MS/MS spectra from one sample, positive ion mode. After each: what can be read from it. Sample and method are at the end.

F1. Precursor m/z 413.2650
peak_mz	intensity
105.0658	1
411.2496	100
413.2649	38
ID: The ion is C24H38NaO4+. A better scan would help confirm this. Elutes at 5.7 min.

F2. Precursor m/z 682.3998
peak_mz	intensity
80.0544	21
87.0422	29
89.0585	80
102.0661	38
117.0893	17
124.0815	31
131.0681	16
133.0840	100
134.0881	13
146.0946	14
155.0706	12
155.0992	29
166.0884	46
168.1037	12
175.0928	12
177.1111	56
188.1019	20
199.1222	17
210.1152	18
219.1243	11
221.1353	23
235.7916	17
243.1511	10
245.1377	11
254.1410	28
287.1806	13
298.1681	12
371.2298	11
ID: Small ions: 146.0946 C10H12N+, 89.0585 C4H9O2+. Commonly read as 89.0585 (polyethylene glycol unit), though other structures fit. Elutes at 6.0 min.

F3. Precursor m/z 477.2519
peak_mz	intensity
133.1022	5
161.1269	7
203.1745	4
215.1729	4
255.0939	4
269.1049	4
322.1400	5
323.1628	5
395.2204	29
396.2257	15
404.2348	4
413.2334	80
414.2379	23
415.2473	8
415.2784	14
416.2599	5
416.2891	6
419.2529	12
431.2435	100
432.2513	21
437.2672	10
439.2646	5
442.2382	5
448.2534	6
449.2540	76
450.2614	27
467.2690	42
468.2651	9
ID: Mass differences fit CO to 449.2540, CH2O2 to 431.2435, CH2O2 + H2O to 413.2334. Small ions: 161.1269 C7H17N2O2+. Tentative formulas, best first: C24H37N4O4S+ 0.25. Elutes at 6.0 min.

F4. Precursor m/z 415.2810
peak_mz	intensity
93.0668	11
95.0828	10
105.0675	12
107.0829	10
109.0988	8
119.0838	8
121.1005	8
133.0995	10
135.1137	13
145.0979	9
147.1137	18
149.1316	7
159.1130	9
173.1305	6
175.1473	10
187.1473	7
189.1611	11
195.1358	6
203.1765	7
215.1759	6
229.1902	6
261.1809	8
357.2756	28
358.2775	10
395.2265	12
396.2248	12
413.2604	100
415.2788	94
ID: The ion is C24H40NaO4+. Elutes at 6.0 min.

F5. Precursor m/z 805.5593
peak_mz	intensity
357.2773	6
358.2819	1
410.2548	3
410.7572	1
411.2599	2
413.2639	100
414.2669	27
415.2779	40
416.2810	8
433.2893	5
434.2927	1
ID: Ion C48H78NaO8+, likely [M+Na]+ of C48H78O8; structure open. This ion alone may not settle the call. (p = 0.70). Elutes at 6.0 min.
Peak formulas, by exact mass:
  413.2639 = C26H37O4+
  415.2779 = C24H40NaO4+

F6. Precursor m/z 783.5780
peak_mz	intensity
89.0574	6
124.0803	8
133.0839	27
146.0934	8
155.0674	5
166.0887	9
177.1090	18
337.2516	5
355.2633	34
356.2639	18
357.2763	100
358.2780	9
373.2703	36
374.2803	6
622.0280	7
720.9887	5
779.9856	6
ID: [M+H]+ of C48H78O8; a weak lead is CC(CCC(=O)O)C1CCC2C3C(O)CC4CC(OC(=O)CCC(C)C5CCC6C7C(O)CC8CC(O)CCC8(C)C7CC(O)C56C)CCC4(C)C3CCC12C or something close to it. A better scan would help confirm this. (p = 0.50). Elutes at 6.1 min.
Peak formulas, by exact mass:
  357.2763 = C24H37O2+
  373.2703 = C24H37O3+
Possible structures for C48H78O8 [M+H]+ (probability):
  CC(CCC(=O)O)C1CCC2C3C(O)CC4CC(OC(=O)CCC(C)C5CCC6C7C(O)CC8CC(O)CCC8(C)C7CC(O)C56C)CCC4(C)C3CCC12C 0.31
  CC(CCC(=O)OC1CCC2(C)C(C1)CC(O)C1C2CC(O)C2(C)C(C(C)CCC(=O)O)CCC12)C1CCC2C3CCC4CC(O)CCC4(C)C3CC(O)C12C 0.08
  CC(CCC(=O)OC1CCC2(C)C(C1)CC(O)C1C2CC(O)C2(C)C(C(C)CCC(=O)O)CCC12)C1CCC2C3C(O)CC4CC(O)CCC4(C)C3CCC12C 0.05
  something else 0.56

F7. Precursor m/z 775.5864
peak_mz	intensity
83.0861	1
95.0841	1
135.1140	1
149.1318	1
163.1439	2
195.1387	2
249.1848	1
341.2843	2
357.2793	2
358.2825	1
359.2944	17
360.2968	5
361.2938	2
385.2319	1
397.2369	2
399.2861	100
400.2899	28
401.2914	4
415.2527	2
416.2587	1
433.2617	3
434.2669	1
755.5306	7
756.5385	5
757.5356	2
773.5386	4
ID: Tentative composition C48H80NaO6+. This ion alone may not settle the call. (p = 0.82). Elutes at 6.9 min.
Peak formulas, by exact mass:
  399.2861 = C26H39O3+

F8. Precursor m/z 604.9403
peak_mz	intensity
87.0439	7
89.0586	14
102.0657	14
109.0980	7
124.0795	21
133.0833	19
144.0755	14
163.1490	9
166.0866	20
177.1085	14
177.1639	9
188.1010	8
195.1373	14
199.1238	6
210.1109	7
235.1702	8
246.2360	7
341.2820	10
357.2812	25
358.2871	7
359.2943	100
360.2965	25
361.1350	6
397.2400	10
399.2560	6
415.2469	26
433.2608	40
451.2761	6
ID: Small ions: 89.0586 C4H9O2+. Elutes at 7.0 min.

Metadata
Source: Homo sapiens
Acquired on: maXis
Study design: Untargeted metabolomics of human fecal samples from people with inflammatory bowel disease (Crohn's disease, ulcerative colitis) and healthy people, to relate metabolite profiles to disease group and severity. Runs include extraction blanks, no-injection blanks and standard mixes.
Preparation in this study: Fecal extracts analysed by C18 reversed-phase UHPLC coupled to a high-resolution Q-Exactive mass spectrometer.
Clinical group: Crohn's disease
Material: feces
Data set: IBD Severity Part 2 Human Samples
